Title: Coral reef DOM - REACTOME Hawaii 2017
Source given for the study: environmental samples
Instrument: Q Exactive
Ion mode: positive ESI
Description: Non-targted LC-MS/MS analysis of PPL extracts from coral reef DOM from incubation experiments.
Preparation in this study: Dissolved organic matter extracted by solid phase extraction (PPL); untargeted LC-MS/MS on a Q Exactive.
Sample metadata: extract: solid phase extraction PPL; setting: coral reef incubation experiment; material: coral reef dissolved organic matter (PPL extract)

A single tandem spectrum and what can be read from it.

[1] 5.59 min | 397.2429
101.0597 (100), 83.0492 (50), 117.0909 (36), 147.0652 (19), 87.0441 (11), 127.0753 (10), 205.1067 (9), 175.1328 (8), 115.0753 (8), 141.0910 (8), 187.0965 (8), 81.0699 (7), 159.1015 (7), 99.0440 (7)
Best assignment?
Low-mass fragments fit 159.1015 C8H15O3+, 141.0910 C8H13O2+, 127.0753 C7H11O2+, 117.0909 C6H13O2+, 115.0753 C6H11O2+, 101.0597 C5H9O2+, 99.0440 C5H7O2+, 87.0441 C4H7O2+, 83.0492 C5H7O+, 81.0699 C6H9+. Formula: undetermined. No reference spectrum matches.
